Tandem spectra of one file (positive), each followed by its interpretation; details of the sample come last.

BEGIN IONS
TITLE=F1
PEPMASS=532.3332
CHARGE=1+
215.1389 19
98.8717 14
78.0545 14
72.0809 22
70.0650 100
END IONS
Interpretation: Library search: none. No formula scored well. Small ions: 78.0545 C2H8NO2+, 72.0809 C4H10N+, 70.0650 C4H8N+. Often a marker: 70.0650 (proline immonium); isomers are possible. Retention 352 s. Energy setting: 50.

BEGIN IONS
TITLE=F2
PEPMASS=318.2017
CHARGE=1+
201.1237 5 C9H17N2O3+
173.1282 100 C8H17N2O2+
129.1022 6 C6H13N2O+
128.1068 20 C7H14NO+
112.1120 3
110.0965 6 C7H12N+
101.0708 22 C4H9N2O+
84.0443 6 C4H6NO+
74.0599 38 C3H8NO+
73.0397 2
72.0806 80 C4H10N+
58.0652 7 C3H8N+
56.0494 14 C3H6N+
55.0542 6 C4H7+
END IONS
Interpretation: [M+H]+ of C14H27N3O5; a weak lead is Thr-Val-Val, CC(C)C(NC(=O)C(NC(=O)C(N)C(C)O)C(C)C)C(=O)O or something close to it. Confidence 0.59. Retention 350 s. Energy setting: 50.
Candidates for C14H27N3O5 [M+H]+, with the chance of each: Thr-Val-Val, CC(C)C(NC(=O)C(NC(=O)C(N)C(C)O)C(C)C)C(=O)O 0.59; other 0.41

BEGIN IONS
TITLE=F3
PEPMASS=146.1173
146.1174 57 precursor
118.0650 16
91.0542 4
87.0439 100 C4H7O2+
60.0806 45 C3H10N+
45.0334 15 C2H5O+
43.0177 26 C2H3O+
END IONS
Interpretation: Tentatively Deoxycarnitine, C[N+](C)(C)CCCC(=O)O (C7H16NO2, [M]+). Confidence 0.62. Retention 352 s. Energy setting: 50.
Candidates for C7H16NO2 [M]+, with the chance of each: Deoxycarnitine, C[N+](C)(C)CCCC(=O)O 0.62; Acetylcholine, CC(=O)OCC[N+](C)(C)C 0.10; other 0.28

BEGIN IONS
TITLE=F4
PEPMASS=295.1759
295.1757 2 precursor
249.1348 6 C12H17N4O2+
234.1239 2
156.0771 3
138.1027 10 C7H12N3+
136.0755 100 C8H10NO+
136.0504 6 C6H6N3O+
121.0645 3
119.0491 22 C8H7O+
112.1121 11 C7H14N+
110.0712 15 C5H8N3+
95.0602 13 C5H7N2+
91.0541 36 C7H7+
86.0963 70 C5H12N+
70.0650 2
69.0698 12 C5H9+
56.0496 4 C3H6N+
END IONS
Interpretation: Ion formula probably C14H23N4O3+. Confidence 0.64. The spectrum may be mixed. Retention 352 s. Energy setting: 50.

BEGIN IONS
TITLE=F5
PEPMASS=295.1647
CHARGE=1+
249.1670 2
249.1345 5
156.0772 3
138.1029 7
136.0756 100 C8H10NO+
136.0508 5
119.0490 23 C8H7O+
118.0654 2
112.1117 8 C7H14N+
110.0712 11
95.0603 11 C5H7N2+
91.0542 35 C7H7+
86.0963 73 C5H12N+
69.0698 12 C5H9+
56.0495 5 C3H6N+
END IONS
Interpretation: [M+H]+ of C15H22N2O4; a weak lead is H-Tyr-Ile-OH, CCC(C)C(NC(=O)C(N)Cc1ccc(O)cc1)C(=O)O or something close to it. Confidence 0.62. Retention 353 s. Energy setting: 50.
Candidates for C15H22N2O4 [M+H]+, with the chance of each: H-Tyr-Ile-OH, CCC(C)C(NC(=O)C(N)Cc1ccc(O)cc1)C(=O)O 0.25; H-Tyr-Leu-OH, CC(C)CC(NC(=O)C(N)Cc1ccc(O)cc1)C(=O)O 0.07; other 0.68

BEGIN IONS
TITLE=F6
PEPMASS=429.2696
389.9972 10
367.8652 10
114.8705 12
86.0964 25 C5H12N+
72.0806 16 C4H10N+
70.0650 100 C4H8N+
END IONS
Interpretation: Ion formula probably C20H37N4O6+. Confidence 0.57. Retention 352 s. Energy setting: 50.

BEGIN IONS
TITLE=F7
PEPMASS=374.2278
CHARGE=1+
261.1465 2
199.1805 8 C11H23N2O+
148.0607 3
130.0497 2
86.0963 100 C5H12N+
84.0807 2
84.0444 3
69.0698 7 C5H9+
END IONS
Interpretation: [M+H]+ of C17H31N3O6; a weak lead is Ile-Ile-Glu, CCC(C)C(N)C(=O)NC(C(=O)NC(CCC(=O)O)C(=O)O)C(C)CC or something close to it. Confidence 0.51. Retention 351 s. Energy setting: 50.
Candidates for C17H31N3O6 [M+H]+, with the chance of each: Ile-Ile-Glu, CCC(C)C(N)C(=O)NC(C(=O)NC(CCC(=O)O)C(=O)O)C(C)CC 0.16; Leu-Leu-Glu, CC(C)CC(N)C(=O)NC(CC(C)C)C(=O)NC(CCC(=O)O)C(=O)O 0.10; Ile-Leu-Glu, CCC(C)C(N)C(=O)NC(CC(C)C)C(=O)NC(CCC(=O)O)C(=O)O 0.07; Leu-Ile-Glu, CCC(C)C(NC(=O)C(N)CC(C)C)C(=O)NC(CCC(=O)O)C(=O)O 0.05; other 0.62

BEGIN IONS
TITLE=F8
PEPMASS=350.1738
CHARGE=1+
173.1282 100 C8H17N2O2+
155.1178 4 C8H15N2O+
150.0590 6 C5H12NO2S+
133.0314 4
129.1023 9 C6H13N2O+
128.1069 24 C7H14NO+
112.1120 4 C7H14N+
110.0966 10 C7H12N+
104.0528 4
101.0707 23 C4H9N2O+
98.0873 3
95.9143 2
84.0444 10 C4H6NO+
74.0599 45 C3H8NO+
72.0806 78 C4H10N+
58.0651 5 C3H8N+
56.0492 19 C3H6N+
55.0543 8 C4H7+
END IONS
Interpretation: [M+H]+ of C14H27N3O5S; a weak lead is Thr-Val-Met, CSCCC(NC(=O)C(NC(=O)C(N)C(C)O)C(C)C)C(=O)O or something close to it. Confidence 0.68. Retention 351 s. Energy setting: 50.
Candidates for C14H27N3O5S [M+H]+, with the chance of each: Thr-Val-Met, CSCCC(NC(=O)C(NC(=O)C(N)C(C)O)C(C)C)C(=O)O 0.68; Val-Thr-Met, CSCCC(NC(=O)C(NC(=O)C(N)C(C)C)C(C)O)C(=O)O 0.05; other 0.27

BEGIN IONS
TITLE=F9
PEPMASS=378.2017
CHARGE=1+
257.9318 5
235.1450 13
234.2753 6
170.9159 5
144.0762 5 C5H10N3O2+
136.0757 100 C8H10NO+
119.0491 9 C8H7O+
116.0704 42 C5H10NO2+
91.0543 10 C7H7+
84.0809 7 C5H10N+
72.0806 34 C4H10N+
71.0163 4
70.0650 50 C4H8N+
END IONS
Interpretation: [M+H]+ of C19H27N3O5; a weak lead is Val-Tyr-Pro, CC(C)C(N)C(=O)NC(Cc1ccc(O)cc1)C(=O)N1CCCC1C(=O)O or something close to it. Confidence 0.51. Retention 351 s. Energy setting: 50.
Candidates for C19H27N3O5 [M+H]+, with the chance of each: Val-Tyr-Pro, CC(C)C(N)C(=O)NC(Cc1ccc(O)cc1)C(=O)N1CCCC1C(=O)O 0.51; Tyr-Val-Pro, CC(C)C(NC(=O)C(N)Cc1ccc(O)cc1)C(=O)N1CCCC1C(=O)O 0.05; other 0.44

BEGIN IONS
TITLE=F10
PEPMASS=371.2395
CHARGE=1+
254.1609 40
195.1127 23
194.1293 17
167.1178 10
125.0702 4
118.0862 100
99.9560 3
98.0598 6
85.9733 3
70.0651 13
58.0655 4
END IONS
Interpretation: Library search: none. Ranked ion formulas (unconfirmed): C16H31N6O4+ (86% of fragment height). If right, neutral C16H30N6O4, [M+H]+. Assuming C16H31N6O4+: peaks explained: 254.1609 C11H20N5O2+, 195.1127 C10H15N2O2+, 194.1293 C10H16N3O+, 167.1178 C9H15N2O+, 125.0702 C6H9N2O+, 118.0862 C5H12NO2+, 98.0598 C5H8NO+, 70.0651 C4H8N+. Retention 353 s. Energy setting: 50.

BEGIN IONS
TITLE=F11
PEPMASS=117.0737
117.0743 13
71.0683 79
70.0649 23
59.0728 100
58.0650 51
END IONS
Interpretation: [M+H]+ of C5H9NO2, probably Proline, O=C(O)C1CCCN1. The selected precursor is its M+1 isotope peak. Confidence 0.84. Retention 351 s. Energy setting: 50.

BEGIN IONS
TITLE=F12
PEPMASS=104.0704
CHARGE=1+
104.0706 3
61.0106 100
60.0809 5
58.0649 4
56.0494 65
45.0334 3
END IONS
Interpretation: Ion C4H10NO2+, likely [M+H]+ of C4H9NO2; structure open. Some main peaks are unassigned, so the spectrum may be mixed. The spectrum may be mixed. Retention 353 s. Energy setting: 50.

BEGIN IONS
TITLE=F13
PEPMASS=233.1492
132.1020 12 C6H14NO2+
86.0963 36 C5H12N+
74.0599 100 C3H8NO+
58.0652 8 C3H8N+
56.0495 17 C3H6N+
52.9655 4
END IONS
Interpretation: Ion C10H21N2O4+, likely [M+H]+ of C10H20N2O4; structure open. Confidence 0.98. Retention 350 s. Energy setting: 50.
Candidates for C10H20N2O4 [M+H]+, with the chance of each: Threonylleucine, CC(C)CC(NC(=O)C(N)C(C)O)C(=O)O 0.30; Thr-Ile, CCC(C)C(NC(=O)C(N)C(C)O)C(=O)O 0.10; other 0.60

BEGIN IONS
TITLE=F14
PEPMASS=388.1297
187.2224 63
95.0986 54
84.0804 89 C5H10N+
70.0651 100 C4H8N+
END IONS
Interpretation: [M+K]+ of C14H27N3O5S; a weak lead is Thr-Val-Met, CSCCC(NC(=O)C(NC(=O)C(N)C(C)O)C(C)C)C(=O)O or something close to it. Another ion of the same compound would help confirm this. Confidence 0.62. Retention 353 s. Energy setting: 50.

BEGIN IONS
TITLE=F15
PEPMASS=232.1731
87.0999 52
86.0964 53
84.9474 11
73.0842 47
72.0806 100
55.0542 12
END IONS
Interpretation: [M+H]+ of C11H22N2O3; a weak lead is ValylIsoleucine, CCC(C)C(NC(=O)C(N)C(C)C)C(=O)O or something close to it. The selected precursor is its M+1 isotope peak. Confidence 0.51. Retention 351 s. Energy setting: 50.

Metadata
Species: Escherichia coli
Instrument: Thermo Orbitrap Exploris 240
This injection: strain: clinical isolate; material: culture supernatant; time: 4 h; dose: 4x MIC
Title: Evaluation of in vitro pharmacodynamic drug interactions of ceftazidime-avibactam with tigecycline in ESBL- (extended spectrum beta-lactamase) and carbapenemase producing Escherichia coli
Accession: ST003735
